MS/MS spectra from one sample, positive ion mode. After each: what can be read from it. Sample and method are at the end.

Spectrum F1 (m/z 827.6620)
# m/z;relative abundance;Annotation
184.075;100;
264.267;11;C18H34N+
185.076;10;
630.618;10;C42H80NO2+
772.496;8;
552.505;8;
648.624;7;
753.585;7;C43H82N2O6P+ (loss of C4H10O)
566.548;7;C36H72NO3+
827.668;6;precursor
631.613;6;
258.120;6;
122.114;6;
230.240;6;
143.013;5;
165.111;5;C7H17O4+
771.557;5;
73.010;5;
285.926;5;
617.128;5;
765.490;5;
265.279;5;
310.023;5;
756.539;5;
252.270;5;
124.998;5;C4HN2O3+
192.000;5;
332.205;5;
104.105;5;C5H14NO+
126.000;5;
235.965;5;
642.514;5;
624.528;5;C34H75NO6P+
168.059;5;
496.165;4;
574.460;4;C32H65NO5P+
Identity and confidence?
Ion formula probably C47H92N2O7P+. Retention time: 9.1 min.

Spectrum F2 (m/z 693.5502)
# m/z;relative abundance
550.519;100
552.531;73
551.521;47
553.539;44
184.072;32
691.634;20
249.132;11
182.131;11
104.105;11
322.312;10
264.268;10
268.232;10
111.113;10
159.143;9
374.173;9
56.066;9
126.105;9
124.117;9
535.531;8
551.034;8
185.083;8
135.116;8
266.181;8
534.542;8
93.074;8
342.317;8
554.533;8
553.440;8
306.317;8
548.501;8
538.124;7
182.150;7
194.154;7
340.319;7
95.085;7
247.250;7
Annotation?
Neutral losses: C2H8NO4P to 552.531. By mass alone: 104.105 C5H14NO+, 95.085 C7H11+. Retention time: 9.2 min.

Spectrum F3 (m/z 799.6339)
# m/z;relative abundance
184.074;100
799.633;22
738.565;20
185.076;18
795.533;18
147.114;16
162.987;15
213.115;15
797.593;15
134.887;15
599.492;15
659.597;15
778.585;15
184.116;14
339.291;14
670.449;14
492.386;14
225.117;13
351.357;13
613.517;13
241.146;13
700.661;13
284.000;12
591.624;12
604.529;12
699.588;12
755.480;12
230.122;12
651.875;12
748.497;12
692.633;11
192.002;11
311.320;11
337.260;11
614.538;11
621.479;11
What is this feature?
Ion formula probably C45H88N2O7P+. Retention time: 10.2 min.

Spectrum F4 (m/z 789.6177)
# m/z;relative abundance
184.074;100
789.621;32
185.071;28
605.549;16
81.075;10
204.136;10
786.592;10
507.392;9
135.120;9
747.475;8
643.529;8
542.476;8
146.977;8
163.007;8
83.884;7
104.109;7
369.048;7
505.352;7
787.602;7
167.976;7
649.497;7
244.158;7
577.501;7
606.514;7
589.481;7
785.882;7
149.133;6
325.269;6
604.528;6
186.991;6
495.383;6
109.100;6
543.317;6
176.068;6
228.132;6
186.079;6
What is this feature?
Ion formula probably C44H87NO8P+. The selected precursor is its M+1 isotope peak. Confidence 0.68. Retention time: 11.0 min.

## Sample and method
Mass spectrometer: maXis
Study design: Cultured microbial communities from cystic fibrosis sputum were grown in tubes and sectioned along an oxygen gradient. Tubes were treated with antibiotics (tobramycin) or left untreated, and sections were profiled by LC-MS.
Run type: blank
Title: 3D WinCF Tubes
Tags: cystic fibrosis
